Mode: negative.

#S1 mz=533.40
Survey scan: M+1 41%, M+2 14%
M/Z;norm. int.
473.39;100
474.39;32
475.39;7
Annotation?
Best ion formula, uncertain: C29H57O8-. Another ion of the same compound would help confirm this. Observed at 10.6 min.

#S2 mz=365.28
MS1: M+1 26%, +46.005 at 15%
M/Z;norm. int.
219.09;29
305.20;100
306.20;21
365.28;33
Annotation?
The ion is C26H37O-. Another ion of the same compound would help confirm this. Observed at 10.7 min.

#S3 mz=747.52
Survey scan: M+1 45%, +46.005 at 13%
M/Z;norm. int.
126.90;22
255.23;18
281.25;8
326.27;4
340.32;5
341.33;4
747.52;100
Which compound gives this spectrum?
The ion is C40H76O10P-. This scan alone may not settle the call. Observed at 10.7 min.

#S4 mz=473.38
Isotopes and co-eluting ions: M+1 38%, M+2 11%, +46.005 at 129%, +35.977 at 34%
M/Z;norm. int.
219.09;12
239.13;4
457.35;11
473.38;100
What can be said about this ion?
The ion is C27H53O6-. This scan alone may not settle the call. Observed at 10.6 min.

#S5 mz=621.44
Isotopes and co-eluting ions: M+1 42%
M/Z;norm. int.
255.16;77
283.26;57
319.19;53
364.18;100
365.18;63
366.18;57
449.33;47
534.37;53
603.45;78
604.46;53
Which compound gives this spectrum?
Best ion formula, uncertain: C36H61O8-. This scan alone may not settle the call. Observed at 10.8 min.

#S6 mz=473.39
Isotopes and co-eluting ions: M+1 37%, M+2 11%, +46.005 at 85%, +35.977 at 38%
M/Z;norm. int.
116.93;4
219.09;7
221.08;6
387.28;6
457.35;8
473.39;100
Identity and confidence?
Best ion formula, uncertain: C27H53O6-. Another ion of the same compound would help confirm this. Observed at 10.9 min.

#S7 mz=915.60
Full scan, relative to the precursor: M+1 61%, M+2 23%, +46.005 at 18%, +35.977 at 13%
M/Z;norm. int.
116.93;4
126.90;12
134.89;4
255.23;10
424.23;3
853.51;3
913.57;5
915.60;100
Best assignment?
Best ion formula, uncertain: C56H83O10-. This scan alone may not settle the call. Observed at 11.0 min.

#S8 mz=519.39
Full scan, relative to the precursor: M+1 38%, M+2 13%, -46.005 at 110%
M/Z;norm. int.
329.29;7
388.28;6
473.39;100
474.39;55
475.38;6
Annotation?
Best ion formula, uncertain: C28H55O8-. This scan alone may not settle the call. Observed at 11.0 min.

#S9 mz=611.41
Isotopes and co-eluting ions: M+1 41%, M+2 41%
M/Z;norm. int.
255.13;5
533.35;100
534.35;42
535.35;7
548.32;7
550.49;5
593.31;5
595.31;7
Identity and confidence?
The ion is C35H60ClO6-. Another ion of the same compound would help confirm this. Observed at 10.8 min.

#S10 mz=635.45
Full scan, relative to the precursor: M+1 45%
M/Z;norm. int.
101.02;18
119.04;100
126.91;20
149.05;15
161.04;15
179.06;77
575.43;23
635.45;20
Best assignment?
[M+CH3COO]- of C35H60O6; probably Daucosterol, CCC(CCC(C)C1CCC2C3CC=C4CC(OC5OC(CO)C(O)C(O)C5O)CCC4(C)C3CCC12C)C(C)C or a near isomer. This scan alone may not settle the call. Observed at 10.8 min.
Ranked candidates for C35H60O6 [M+CH3COO]-: 0.46 Daucosterol, CCC(CCC(C)C1CCC2C3CC=C4CC(OC5OC(CO)C(O)C(O)C5O)CCC4(C)C3CCC12C)C(C)C | 0.04 CCC(CCC(C)C1CCC2C1CCC1C3(C)CCC(OC4OC(CO)C(O)C(O)C4O)CC3=CCC21C)C(C)C | 0.04 CCC(CCC(C)C1CCC2C3CC=C4CC(OC5OC(CO)C(O)C(O)C5O)CCC4(C)C3CC(C)C12)C(C)C | 0.46 other

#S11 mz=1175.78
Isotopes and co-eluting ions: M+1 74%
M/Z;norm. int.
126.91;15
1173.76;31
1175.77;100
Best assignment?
The ion is C73H107O12-. This scan alone may not settle the call. Observed at 10.9 min.

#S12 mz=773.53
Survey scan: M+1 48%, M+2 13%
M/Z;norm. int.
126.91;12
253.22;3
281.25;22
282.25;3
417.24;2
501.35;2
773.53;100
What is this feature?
Best ion formula, uncertain: C42H78O10P-. This scan alone may not settle the call. Observed at 10.7 min.

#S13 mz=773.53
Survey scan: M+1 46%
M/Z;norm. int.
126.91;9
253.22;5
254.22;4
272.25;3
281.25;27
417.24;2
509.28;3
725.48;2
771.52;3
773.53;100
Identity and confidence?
C42H78O10P-; most likely C42H79O10P as [M-H]-. No structure assigned. Likely class: Glycerophospholipids. This scan alone may not settle the call. Observed at 10.8 min.

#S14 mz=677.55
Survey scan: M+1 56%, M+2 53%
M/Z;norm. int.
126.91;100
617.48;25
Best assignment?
Likely inorganic or metal-containing ion. This scan alone may not settle the call. Observed at 10.7 min.

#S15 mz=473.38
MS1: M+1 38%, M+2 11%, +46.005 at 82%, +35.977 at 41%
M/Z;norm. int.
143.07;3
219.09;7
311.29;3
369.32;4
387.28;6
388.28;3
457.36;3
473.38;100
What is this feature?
Best ion formula, uncertain: C27H53O6-. Another ion of the same compound would help confirm this. Observed at 10.9 min.

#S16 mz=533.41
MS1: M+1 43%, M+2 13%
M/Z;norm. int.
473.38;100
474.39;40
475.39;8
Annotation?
Best ion formula, uncertain: C29H57O8-. Another ion of the same compound would help confirm this. Observed at 10.7 min.

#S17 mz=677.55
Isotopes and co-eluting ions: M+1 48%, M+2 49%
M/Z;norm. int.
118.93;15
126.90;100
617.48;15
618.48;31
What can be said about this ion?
Likely inorganic or metal-containing ion. This scan alone may not settle the call. Observed at 10.7 min.

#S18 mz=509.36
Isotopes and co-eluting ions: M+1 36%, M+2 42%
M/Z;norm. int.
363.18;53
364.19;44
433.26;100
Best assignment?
Best ion formula, uncertain: C33H49O4-. This scan alone may not settle the call. Observed at 10.6 min.

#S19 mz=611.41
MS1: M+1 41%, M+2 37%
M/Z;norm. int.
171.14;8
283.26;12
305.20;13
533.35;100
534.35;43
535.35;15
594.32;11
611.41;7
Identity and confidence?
The ion is C35H60ClO6-. Another ion of the same compound would help confirm this. Observed at 10.8 min.

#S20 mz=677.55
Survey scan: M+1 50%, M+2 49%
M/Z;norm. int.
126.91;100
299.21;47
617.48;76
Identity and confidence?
Likely inorganic or metal-containing ion. This scan alone may not settle the call. Observed at 10.8 min.

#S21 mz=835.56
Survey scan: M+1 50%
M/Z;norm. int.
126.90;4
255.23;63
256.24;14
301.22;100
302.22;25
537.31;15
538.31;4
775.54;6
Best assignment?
Best ion formula, uncertain: C47H80O10P-. Observed at 10.9 min.

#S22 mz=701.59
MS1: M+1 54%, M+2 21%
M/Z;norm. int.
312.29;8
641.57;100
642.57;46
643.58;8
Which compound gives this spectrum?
Best ion formula, uncertain: C41H81O8-. Another ion of the same compound would help confirm this. Observed at 10.6 min.

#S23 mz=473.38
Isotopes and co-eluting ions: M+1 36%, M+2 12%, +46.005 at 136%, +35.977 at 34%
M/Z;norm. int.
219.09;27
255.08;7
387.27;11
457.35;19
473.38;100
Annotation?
The ion is C27H53O6-. This scan alone may not settle the call. Observed at 10.6 min.

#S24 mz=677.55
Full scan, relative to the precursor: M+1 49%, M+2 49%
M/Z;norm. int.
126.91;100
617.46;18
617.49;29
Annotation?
Likely inorganic or metal-containing ion. This scan alone may not settle the call. Observed at 10.8 min.

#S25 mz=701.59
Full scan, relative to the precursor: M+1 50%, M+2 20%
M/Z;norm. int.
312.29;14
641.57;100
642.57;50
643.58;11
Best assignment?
Best ion formula, uncertain: C41H81O8-. Another ion of the same compound would help confirm this. Observed at 10.6 min.

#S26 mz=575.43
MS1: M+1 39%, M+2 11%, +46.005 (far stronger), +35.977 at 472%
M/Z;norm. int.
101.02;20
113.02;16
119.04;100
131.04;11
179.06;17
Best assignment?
[M-H]- of C35H60O6; probably Daucosterol, CCC(CCC(C)C1CCC2C3CC=C4CC(OC5OC(CO)C(O)C(O)C5O)CCC4(C)C3CCC12C)C(C)C or a near isomer. Another ion of the same compound would help confirm this. Observed at 10.9 min.

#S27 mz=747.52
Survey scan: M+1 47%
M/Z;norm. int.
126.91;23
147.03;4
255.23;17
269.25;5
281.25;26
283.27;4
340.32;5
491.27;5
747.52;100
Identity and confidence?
The ion is C40H76O10P-. This scan alone may not settle the call. Observed at 10.7 min.

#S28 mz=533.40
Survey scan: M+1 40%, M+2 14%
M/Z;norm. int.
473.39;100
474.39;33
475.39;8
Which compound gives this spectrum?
Best ion formula, uncertain: C29H57O8-. Another ion of the same compound would help confirm this. Observed at 10.6 min.

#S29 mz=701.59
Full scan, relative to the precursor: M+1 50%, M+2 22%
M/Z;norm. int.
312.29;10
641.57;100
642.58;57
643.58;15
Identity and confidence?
Best ion formula, uncertain: C41H81O8-. Another ion of the same compound would help confirm this. Observed at 10.9 min.

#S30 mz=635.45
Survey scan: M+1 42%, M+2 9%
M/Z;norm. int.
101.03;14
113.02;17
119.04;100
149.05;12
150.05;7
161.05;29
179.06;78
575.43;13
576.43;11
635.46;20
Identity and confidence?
[M+CH3COO]- of C35H60O6; probably Daucosterol, CCC(CCC(C)C1CCC2C3CC=C4CC(OC5OC(CO)C(O)C(O)C5O)CCC4(C)C3CCC12C)C(C)C or a near isomer. This scan alone may not settle the call. Observed at 10.8 min.
Ranked candidates for C35H60O6 [M+CH3COO]-: 0.46 Daucosterol, CCC(CCC(C)C1CCC2C3CC=C4CC(OC5OC(CO)C(O)C(O)C5O)CCC4(C)C3CCC12C)C(C)C | 0.04 CCC(CCC(C)C1CCC2C1CCC1C3(C)CCC(OC4OC(CO)C(O)C(O)C4O)CC3=CCC21C)C(C)C | 0.04 CCC(CCC(C)C1CCC2C3CC=C4CC(OC5OC(CO)C(O)C(O)C5O)CCC4(C)C3CC(C)C12)C(C)C | 0.46 other

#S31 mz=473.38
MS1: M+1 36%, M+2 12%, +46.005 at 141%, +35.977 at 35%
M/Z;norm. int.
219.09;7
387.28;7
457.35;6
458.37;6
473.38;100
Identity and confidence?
Best ion formula, uncertain: C27H53O6-. This scan alone may not settle the call. Observed at 10.6 min.

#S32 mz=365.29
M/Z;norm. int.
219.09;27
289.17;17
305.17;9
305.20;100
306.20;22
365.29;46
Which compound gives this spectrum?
The ion is C26H37O-. Another ion of the same compound would help confirm this. The spectrum may be mixed. Observed at 10.6 min.

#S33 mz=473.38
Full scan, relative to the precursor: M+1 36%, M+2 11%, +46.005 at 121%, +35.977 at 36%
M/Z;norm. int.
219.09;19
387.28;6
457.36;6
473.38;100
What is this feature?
The ion is C27H53O6-. This scan alone may not settle the call. Observed at 10.7 min.

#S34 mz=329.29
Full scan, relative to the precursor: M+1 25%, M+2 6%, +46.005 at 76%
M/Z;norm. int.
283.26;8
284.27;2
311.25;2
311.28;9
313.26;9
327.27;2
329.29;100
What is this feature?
Best ion formula, uncertain: C19H38NO3-. What was isolated is the M+1 isotope of that ion. Observed at 10.6 min.

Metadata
Sample origin: Asparagopsis taxiformis
MS platform: Bruker timsTOF
This injection: sampling year: 2021; material: gametophyte thalli; time: Fall; sample source: sample; site: Rosh Hanikra
Dataset: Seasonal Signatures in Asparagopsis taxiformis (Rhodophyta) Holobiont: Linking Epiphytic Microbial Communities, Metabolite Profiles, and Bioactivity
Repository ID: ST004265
